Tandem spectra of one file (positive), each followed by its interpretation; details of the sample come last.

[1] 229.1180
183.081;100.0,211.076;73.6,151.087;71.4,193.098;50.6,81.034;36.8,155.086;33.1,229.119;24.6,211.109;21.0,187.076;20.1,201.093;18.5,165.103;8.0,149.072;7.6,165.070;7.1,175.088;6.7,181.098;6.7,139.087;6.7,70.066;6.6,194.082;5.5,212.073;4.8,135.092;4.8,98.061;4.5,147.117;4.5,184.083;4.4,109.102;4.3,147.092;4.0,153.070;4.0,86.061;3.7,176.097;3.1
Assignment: The ion is C10H17N2O4+. A better scan would help confirm this. Retention time: 698 s.

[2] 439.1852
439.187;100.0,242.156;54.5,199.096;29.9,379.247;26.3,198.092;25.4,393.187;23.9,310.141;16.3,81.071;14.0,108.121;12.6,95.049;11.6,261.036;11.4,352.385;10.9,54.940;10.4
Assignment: Small ions: 95.049 C6H7O+, 81.071 C6H9+. No formula scored well. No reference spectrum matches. Retention time: 698 s.

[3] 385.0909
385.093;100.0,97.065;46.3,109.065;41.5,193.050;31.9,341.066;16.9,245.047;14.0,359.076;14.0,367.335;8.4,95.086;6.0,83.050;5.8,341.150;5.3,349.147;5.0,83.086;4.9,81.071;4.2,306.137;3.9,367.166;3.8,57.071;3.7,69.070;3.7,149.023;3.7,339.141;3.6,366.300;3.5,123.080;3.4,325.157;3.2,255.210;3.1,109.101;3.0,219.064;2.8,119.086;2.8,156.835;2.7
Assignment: The ion at 193.050 would be the monomer if this is a proton-bound dimer. Formula candidates: C20H17O8+ (score 0.52, explains 63%); C12H21N2O10S+ (score 0.14, explains 69%). If right, neutral C20H16O8, [M+H]+. Under C20H17O8+: fragment formulas: 341.066 C18H13O7+, 193.050 C10H9O4+, 149.023 C8H5O3+, 123.080 C8H11O+, 119.086 C9H11+, 109.065 C7H9O+, 97.065 C6H9O+, 83.050 C5H7O+, 81.071 C6H9+, 69.070 C5H9+, 57.071 C4H9+. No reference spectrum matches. Retention time: 698 s.

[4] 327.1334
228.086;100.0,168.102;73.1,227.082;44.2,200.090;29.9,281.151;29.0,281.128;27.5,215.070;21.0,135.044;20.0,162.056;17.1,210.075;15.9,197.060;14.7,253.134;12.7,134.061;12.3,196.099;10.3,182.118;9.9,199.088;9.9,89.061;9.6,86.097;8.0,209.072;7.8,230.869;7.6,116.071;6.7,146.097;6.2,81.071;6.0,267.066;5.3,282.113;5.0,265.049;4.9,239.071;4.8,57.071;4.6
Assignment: Precursor loses C2H2O3 to 253.134. Small ions: 146.097 C10H12N+, 116.071 C5H10NO2+, 89.061 C4H9O2+, 86.097 C5H12N+, 81.071 C6H9+. Formula candidates: C10H23N4O6S+ (score 0.08, explains 64%). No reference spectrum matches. Retention time: 699 s.

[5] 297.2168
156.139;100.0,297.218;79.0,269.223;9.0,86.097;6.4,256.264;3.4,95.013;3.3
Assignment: Formula candidates: C16H29N2O3+ (score 0.88, explains 82%). If right, neutral C16H28N2O3, [M+H]+. Under C16H29N2O3+: assigned ions: 156.139 C9H18NO+, 86.097 C5H12N+. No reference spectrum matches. Retention time: 699 s.

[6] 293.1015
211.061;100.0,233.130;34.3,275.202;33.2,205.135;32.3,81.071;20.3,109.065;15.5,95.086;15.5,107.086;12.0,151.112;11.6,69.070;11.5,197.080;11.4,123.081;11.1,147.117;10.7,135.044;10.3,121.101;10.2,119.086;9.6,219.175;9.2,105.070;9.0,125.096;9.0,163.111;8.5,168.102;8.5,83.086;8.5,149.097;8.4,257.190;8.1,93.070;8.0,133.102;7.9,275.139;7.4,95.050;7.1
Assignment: Small ions: 151.112 C10H15O+, 149.097 C10H13O+, 147.117 C11H15+, 133.102 C10H13+, 123.081 C8H11O+, 121.101 C9H13+, 119.086 C9H11+, 109.065 C7H9O+, 107.086 C8H11+, 105.070 C8H9+, 95.086 C7H11+, 95.050 C6H7O+, 93.070 C7H9+, 83.086 C6H11+, 81.071 C6H9+, 69.070 C5H9+. No formula scored well. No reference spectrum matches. Retention time: 699 s.

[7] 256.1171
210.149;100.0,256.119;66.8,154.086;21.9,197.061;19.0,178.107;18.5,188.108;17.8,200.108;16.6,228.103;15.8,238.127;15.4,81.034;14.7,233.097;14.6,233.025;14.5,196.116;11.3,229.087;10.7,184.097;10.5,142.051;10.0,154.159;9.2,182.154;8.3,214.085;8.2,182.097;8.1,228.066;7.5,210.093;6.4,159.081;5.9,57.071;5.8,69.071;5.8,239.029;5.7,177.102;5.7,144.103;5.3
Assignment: Small ions: 144.103 C7H14NO2+, 142.051 C6H8NO3+, 81.034 C5H5O+, 69.071 C5H9+, 57.071 C4H9+. No formula scored well. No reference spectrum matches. Retention time: 699 s.

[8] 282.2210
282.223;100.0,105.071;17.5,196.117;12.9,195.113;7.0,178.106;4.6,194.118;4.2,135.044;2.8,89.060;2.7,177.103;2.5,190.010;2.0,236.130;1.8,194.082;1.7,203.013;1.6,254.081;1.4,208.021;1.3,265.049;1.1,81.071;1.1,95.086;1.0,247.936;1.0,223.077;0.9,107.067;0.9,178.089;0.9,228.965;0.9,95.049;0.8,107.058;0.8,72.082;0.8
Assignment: Small ions: 105.071 C8H9+, 95.086 C7H11+, 81.071 C6H9+. No formula scored well. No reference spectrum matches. Retention time: 700 s.

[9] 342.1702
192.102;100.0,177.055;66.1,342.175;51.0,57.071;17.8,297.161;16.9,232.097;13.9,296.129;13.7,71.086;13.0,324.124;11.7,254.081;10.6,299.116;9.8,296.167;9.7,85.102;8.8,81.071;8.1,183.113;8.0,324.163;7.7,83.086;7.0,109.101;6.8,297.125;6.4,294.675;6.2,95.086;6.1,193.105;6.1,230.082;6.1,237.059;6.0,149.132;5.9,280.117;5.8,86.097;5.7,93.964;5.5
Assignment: Formula candidates: C20H24NO4+ (score 0.96, explains 59%). If right, neutral C20H23NO4, [M+H]+. Under C20H24NO4+: assigned ions: 296.129 C18H18NO3+, 254.081 C15H12NO3+, 230.082 C13H12NO3+, 192.102 C11H14NO2+, 177.055 C10H9O3+, 95.086 C7H11+, 86.097 C5H12N+, 85.102 C6H13+, 83.086 C6H11+, 81.071 C6H9+, 71.086 C5H11+, 57.071 C4H9+. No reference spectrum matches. Retention time: 700 s.

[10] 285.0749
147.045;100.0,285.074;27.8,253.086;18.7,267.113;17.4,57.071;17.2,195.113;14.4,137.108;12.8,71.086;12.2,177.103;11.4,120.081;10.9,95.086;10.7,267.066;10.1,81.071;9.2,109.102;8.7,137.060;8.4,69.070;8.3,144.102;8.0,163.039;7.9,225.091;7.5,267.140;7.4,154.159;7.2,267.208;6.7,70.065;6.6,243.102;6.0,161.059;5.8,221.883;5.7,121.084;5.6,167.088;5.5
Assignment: Precursor loses H2O to 267.066. Small ions: 137.108 C8H13N2+, 120.081 C8H10N+, 95.086 C7H11+, 81.071 C6H9+, 71.086 C5H11+, 70.065 C4H8N+, 69.070 C5H9+, 57.071 C4H9+. Formula candidates: C11H14ClN4O3+ (score 0.29, explains 78%). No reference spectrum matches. Retention time: 700 s.

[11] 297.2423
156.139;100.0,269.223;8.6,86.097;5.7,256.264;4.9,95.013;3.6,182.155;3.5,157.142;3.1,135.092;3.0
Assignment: Tentative composition C18H33O3+. Much of the strong signal is not assigned to this ion. Retention time: 700 s.

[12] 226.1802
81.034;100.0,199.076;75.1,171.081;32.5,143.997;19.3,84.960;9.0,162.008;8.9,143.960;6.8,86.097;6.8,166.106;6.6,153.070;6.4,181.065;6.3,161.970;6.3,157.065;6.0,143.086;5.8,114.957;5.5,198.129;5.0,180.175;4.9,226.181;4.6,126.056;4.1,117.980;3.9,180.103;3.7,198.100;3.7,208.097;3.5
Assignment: Tentative composition C13H24NO2+. Much of the strong signal is not assigned to this ion. Retention time: 701 s.

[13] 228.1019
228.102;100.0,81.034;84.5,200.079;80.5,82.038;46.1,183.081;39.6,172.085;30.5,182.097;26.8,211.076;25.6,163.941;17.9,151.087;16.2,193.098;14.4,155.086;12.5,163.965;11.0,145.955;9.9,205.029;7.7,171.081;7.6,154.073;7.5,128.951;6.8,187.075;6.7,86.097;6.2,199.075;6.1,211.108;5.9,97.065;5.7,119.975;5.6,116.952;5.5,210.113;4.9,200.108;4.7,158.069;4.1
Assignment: Tentatively 2-(furan-2-ylmethylamino)-3-phenylpropanoic acid, O=C(O)C(Cc1ccccc1)NCc1ccco1 or a related isomer (C14H15NO3, [M+H-H2O]+). Retention time: 701 s.

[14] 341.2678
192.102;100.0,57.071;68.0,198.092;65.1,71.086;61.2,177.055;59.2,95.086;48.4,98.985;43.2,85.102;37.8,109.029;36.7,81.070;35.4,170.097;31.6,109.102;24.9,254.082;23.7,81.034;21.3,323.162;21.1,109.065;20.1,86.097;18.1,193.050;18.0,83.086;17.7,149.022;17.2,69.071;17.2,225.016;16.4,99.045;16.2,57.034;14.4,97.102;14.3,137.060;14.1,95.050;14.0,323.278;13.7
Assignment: Small ions: 109.102 C8H13+, 109.065 C7H9O+, 109.029 C6H5O2+, 99.045 C5H7O2+, 97.102 C7H13+, 95.086 C7H11+, 95.050 C6H7O+, 86.097 C5H12N+, 85.102 C6H13+, 83.086 C6H11+, 81.070 C6H9+, 81.034 C5H5O+, 71.086 C5H11+, 69.071 C5H9+, 57.034 C3H5O+. No formula scored well. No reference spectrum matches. Retention time: 701 s.

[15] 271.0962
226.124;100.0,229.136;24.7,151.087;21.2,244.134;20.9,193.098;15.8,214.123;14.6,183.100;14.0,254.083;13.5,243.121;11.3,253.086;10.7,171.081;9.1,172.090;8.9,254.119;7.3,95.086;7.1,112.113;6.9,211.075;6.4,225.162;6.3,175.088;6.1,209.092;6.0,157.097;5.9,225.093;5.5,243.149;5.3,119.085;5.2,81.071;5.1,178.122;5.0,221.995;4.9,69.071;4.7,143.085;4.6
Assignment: Tentative composition C16H15O4+. Much of the strong signal is not assigned to this ion. Retention time: 702 s.

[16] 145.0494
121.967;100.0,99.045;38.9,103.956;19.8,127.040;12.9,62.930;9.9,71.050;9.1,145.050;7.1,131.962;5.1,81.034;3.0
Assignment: The ion is C6H9O4+. Much of the strong signal is not assigned to this ion. Retention time: 702 s.

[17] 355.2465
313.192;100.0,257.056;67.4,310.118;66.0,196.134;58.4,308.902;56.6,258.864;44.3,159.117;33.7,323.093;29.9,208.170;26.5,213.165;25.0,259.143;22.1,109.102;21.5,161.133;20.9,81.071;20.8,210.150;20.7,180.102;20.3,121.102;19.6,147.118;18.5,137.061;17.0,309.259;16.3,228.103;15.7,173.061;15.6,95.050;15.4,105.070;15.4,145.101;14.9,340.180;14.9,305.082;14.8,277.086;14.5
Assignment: Small ions: 161.133 C12H17+, 159.117 C12H15+, 147.118 C11H15+, 121.102 C9H13+, 109.102 C8H13+, 105.070 C8H9+, 95.050 C6H7O+, 81.071 C6H9+. No formula scored well. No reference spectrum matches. Retention time: 702 s.

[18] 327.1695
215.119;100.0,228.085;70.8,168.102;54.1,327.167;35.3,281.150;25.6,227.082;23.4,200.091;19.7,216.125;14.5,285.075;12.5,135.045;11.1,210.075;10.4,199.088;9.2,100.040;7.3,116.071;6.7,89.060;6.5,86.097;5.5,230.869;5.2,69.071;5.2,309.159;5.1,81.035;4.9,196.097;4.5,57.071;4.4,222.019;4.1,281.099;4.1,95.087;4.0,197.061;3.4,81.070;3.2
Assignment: Small ions: 116.071 C5H10NO2+, 100.040 C4H6NO2+, 89.060 C4H9O2+, 86.097 C5H12N+. No formula scored well. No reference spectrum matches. Retention time: 702 s.

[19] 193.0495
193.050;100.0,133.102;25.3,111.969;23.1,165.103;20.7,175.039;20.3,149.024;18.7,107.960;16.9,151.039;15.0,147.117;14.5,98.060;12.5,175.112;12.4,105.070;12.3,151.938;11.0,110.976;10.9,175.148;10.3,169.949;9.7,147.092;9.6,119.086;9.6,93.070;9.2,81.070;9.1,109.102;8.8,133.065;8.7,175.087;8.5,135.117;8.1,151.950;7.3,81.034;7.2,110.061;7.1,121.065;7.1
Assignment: Tentative composition C10H9O4+. Retention time: 702 s.

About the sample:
Source given for the study: cereal vinegar sediment (food)
Acquired on: Q Exactive HF-X
Preparation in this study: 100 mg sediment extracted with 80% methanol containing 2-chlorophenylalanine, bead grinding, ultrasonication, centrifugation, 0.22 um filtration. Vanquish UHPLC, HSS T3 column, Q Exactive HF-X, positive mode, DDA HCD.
Extract: 80% methanol
Method: positive mode, HSS T3, Q Exactive HF-X
Material: cereal vinegar sediment
Title: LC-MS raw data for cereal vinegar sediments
